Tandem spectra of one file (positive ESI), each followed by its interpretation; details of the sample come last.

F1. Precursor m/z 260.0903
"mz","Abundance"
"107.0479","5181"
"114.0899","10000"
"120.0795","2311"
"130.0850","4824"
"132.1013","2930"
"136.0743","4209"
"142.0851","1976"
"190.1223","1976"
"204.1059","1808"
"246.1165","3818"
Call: Candidate ion formulas, none certain: C14H14NO4+, score 0.70. Top candidate: [M+H]+ of C14H13NO4. It comes off at 4.0 min.

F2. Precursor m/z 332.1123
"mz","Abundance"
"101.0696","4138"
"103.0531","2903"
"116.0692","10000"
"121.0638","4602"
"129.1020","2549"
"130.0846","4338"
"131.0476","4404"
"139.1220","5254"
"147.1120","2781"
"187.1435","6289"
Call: Fragments with one fitting formula: 116.0692 C5H10NO2+, 101.0696 C4H9N2O+. It comes off at 4.2 min.

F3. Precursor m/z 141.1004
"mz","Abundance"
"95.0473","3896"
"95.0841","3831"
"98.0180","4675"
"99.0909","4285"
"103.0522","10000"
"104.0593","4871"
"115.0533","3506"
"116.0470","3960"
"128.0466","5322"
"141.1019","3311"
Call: Mass differences fit C2H2O to 99.0909. Fragments with one fitting formula: 99.0909 C5H11N2+. It comes off at 4.3 min.

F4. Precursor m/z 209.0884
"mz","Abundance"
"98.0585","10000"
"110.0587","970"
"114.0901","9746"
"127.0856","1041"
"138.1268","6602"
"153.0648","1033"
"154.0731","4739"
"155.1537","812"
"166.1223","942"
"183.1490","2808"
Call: C8H14N2NaO3+; most likely C8H14N2O3 as [M+Na]+. No structure assigned. This ion alone may not settle the call. Estimated probability 0.75. It comes off at 4.4 min.

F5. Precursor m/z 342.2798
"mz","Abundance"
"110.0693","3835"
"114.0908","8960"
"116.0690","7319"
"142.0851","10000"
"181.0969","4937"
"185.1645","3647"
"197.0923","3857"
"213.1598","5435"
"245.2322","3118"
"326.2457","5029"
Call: Fragments with one fitting formula: 116.0690 C5H10NO2+. It comes off at 4.4 min.

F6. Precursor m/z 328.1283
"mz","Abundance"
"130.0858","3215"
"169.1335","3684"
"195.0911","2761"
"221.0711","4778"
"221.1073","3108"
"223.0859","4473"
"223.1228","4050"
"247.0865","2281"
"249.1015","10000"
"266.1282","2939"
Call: Candidate ion formulas, none certain: C17H18N3O4+, score 0.28. It comes off at 4.4 min.

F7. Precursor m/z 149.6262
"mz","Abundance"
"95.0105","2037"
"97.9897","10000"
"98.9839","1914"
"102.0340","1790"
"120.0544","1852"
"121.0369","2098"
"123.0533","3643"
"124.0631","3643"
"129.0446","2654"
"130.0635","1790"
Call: Unassigned. It comes off at 4.4 min.

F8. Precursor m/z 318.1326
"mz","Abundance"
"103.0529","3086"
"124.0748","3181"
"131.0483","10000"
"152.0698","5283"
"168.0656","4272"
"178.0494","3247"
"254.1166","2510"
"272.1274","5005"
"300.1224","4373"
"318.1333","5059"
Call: Mass differences fit H2O to 300.1224, CH2O2 to 272.1274, CH2O2 + H2O to 254.1166. C17H20NO5+; most likely C17H19NO5 as [M+H]+. No structure assigned. Estimated probability 0.77. It comes off at 4.5 min.

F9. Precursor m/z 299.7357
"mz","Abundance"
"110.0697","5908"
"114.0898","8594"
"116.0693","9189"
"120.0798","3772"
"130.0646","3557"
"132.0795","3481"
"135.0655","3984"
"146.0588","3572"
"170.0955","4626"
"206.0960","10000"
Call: Unassigned. It comes off at 4.5 min.

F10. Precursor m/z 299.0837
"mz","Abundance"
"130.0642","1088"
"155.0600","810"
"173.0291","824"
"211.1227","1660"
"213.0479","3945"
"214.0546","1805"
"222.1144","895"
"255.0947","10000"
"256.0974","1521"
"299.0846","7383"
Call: Mass differences fit CO2 to 255.0947. Ion formula probably C16H15N2O2S+. Estimated probability 0.72. It comes off at 4.7 min.

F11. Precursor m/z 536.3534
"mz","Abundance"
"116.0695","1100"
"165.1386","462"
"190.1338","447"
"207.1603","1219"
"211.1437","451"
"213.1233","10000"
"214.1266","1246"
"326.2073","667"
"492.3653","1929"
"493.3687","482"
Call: Mass differences fit CO2 to 492.3653. Fragments with one fitting formula: 116.0695 C5H10NO2+. It comes off at 4.8 min.

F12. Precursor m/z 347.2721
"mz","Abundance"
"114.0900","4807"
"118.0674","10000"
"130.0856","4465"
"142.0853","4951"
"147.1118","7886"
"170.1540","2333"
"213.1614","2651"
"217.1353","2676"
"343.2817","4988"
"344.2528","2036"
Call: No annotation. It comes off at 5.1 min.

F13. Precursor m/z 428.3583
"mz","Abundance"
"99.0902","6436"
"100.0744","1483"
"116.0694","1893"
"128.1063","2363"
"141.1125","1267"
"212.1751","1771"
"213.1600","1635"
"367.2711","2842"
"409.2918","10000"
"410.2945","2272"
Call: Fragments with one fitting formula: 116.0694 C5H10NO2+, 99.0902 C5H11N2+. It comes off at 5.1 min.

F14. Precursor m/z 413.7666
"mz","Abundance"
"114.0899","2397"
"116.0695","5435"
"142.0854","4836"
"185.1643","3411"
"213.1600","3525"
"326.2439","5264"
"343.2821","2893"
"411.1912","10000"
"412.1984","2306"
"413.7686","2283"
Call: Fragments with one fitting formula: 116.0695 C5H10NO2+. It comes off at 5.1 min.

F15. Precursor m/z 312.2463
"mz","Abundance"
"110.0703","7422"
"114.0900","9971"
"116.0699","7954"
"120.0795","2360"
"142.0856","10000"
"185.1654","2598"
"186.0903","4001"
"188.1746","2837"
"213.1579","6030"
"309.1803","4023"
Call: No annotation. It comes off at 5.1 min.

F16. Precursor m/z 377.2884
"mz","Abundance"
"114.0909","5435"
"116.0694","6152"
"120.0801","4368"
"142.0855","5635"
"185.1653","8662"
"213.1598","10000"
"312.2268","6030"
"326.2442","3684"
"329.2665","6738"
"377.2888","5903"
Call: Fragments with one fitting formula: 116.0694 C5H10NO2+. Candidate ion formulas, none certain: C21H37N4O2+, score 0.13. It comes off at 5.2 min.

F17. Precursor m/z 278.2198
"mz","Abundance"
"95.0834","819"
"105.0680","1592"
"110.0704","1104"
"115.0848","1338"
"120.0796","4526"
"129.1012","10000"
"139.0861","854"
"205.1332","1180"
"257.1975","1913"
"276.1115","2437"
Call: Fragments with one fitting formula: 115.0848 C5H11N2O+. Candidate ion formulas, none certain: C16H28N3O+, score 0.20. It comes off at 5.5 min.

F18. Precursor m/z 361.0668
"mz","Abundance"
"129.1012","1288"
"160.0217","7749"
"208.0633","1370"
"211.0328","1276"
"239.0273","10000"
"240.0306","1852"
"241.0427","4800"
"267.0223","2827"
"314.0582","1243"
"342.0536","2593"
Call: [M+H]+ of C16H13N3O5S; best candidate, uncertain: Indolokine A8, O=C(O)CNC(=O)C1=NC(C(=O)O)=C(c2c[nH]c3ccccc23)SC1. Likely class: Carboxylic acids and derivatives. What was isolated is the M+1 isotope of that ion. Estimated probability 0.61. It comes off at 5.5 min.

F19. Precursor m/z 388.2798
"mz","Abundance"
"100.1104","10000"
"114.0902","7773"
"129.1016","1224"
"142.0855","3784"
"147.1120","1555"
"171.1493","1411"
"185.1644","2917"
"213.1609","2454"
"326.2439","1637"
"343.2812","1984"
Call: C19H38N3O5+; most likely C19H37N3O5 as [M+H]+. No structure assigned. A better scan would help confirm this. Estimated probability 0.78. It comes off at 5.6 min.
Chance of each structure for C19H37N3O5 [M+H]+: 0.14 CCCCCC(O)CC(=O)NC(C(=O)NC(CCCCN)C(=O)O)C(C)C (in silico); 0.86 other

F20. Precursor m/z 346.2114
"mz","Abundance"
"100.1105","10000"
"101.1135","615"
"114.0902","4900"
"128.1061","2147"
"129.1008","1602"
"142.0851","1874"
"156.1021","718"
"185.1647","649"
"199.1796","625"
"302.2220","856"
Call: Fragments with one fitting formula: 100.1105 C6H14N+. Candidate ion formulas, none certain: C19H28N3O3+, score 0.44. It comes off at 5.6 min.

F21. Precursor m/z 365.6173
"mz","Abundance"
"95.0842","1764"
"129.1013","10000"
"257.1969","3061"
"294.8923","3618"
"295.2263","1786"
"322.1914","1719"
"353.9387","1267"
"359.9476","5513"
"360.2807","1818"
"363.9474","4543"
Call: Not annotated. It comes off at 5.6 min.

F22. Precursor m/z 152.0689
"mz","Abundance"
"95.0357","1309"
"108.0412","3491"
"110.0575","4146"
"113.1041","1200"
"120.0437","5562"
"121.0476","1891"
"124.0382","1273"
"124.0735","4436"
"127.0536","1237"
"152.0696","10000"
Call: Mass differences fit CO to 124.0735, C2H4 to 124.0382, CH4O to 120.0437, C2H2O to 110.0575. Ion formula probably C8H10NO2+. It comes off at 5.7 min.

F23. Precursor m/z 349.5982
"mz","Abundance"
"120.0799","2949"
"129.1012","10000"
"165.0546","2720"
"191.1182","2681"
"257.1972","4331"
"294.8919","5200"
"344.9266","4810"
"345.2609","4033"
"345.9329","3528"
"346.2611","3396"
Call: Unknown. It comes off at 6.0 min.

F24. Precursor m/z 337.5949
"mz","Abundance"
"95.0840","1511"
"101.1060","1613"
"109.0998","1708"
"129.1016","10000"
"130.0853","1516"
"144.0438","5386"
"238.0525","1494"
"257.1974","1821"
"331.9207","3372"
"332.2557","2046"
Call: Fragments with one fitting formula: 101.1060 C5H13N2+. It comes off at 6.2 min.

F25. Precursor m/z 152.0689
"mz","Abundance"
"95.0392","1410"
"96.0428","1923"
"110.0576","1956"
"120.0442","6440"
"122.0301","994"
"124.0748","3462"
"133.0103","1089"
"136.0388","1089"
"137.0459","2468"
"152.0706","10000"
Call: Mass differences fit CO to 124.0748, CH4O to 120.0442, C2H2O to 110.0576. Ion formula probably C8H10NO2+. Estimated probability 0.89. It comes off at 6.3 min.

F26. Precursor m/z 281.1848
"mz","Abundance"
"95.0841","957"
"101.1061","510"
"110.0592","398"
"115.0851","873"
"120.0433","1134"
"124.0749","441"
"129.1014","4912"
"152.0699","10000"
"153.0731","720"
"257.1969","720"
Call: Fragments with one fitting formula: 115.0851 C5H11N2O+, 101.1061 C5H13N2+. Candidate ion formulas, none certain: C15H25N2O3+, score 0.39. It comes off at 6.4 min.

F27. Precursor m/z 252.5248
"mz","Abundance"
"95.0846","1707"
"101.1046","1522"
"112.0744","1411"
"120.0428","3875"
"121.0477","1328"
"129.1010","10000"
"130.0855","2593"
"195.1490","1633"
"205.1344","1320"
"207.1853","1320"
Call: No annotation. It comes off at 6.4 min.

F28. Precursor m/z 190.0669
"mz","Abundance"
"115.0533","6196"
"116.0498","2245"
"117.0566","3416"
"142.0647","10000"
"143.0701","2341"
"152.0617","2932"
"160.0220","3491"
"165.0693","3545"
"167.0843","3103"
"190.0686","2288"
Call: Mass differences fit CH4S to 142.0647. Ion formula probably C11H12NS+. Estimated probability 0.54. It comes off at 6.4 min.

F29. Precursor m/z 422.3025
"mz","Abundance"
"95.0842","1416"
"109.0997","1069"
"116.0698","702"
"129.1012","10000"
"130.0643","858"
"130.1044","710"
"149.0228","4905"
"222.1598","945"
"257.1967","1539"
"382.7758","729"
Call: Fragments with one fitting formula: 116.0698 C5H10NO2+. It comes off at 6.5 min.

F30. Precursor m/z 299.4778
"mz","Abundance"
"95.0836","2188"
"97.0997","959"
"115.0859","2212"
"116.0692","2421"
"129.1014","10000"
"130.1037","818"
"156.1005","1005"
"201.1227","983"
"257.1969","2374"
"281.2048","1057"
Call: Fragments with one fitting formula: 97.0997 C7H13+. It comes off at 6.5 min.

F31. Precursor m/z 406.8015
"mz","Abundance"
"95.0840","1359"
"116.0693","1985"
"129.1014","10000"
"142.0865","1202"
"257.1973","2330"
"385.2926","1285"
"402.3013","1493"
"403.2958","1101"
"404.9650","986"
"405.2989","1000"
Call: Fragments with one fitting formula: 116.0693 C5H10NO2+. It comes off at 6.7 min.

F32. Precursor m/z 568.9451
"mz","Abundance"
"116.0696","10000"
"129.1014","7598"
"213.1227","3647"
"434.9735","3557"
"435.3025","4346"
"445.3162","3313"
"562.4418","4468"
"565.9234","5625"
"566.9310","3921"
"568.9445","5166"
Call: Fragments with one fitting formula: 116.0696 C5H10NO2+. It comes off at 6.8 min.

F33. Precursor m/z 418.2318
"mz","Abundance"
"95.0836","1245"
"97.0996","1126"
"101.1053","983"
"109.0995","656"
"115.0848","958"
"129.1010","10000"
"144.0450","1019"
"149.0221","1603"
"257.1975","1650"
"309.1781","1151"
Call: Fragments with one fitting formula: 115.0848 C5H11N2O+, 101.1053 C5H13N2+, 97.0996 C7H13+. Candidate ion formulas, none certain: C22H32N3O5+, score 0.14. It comes off at 6.9 min.

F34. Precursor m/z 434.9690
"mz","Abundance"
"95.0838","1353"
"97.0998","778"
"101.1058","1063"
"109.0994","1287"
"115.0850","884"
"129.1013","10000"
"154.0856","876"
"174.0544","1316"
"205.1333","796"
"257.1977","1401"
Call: Fragments with one fitting formula: 115.0850 C5H11N2O+, 101.1058 C5H13N2+, 97.0998 C7H13+. It comes off at 6.9 min.

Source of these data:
Source: Photorhabdus or Xenorhabdus
Instrument: impact
Study design: A screen of 114 Photorhabdus and Xenorhabdus strains from Thailand, each extracted with methanol after growth in two different media. The aim is to profile the secondary metabolites of the strains.
Preparation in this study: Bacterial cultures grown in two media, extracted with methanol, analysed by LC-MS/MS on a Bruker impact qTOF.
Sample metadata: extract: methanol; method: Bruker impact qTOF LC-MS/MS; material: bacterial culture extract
Project: PhotoXeno Thai screen
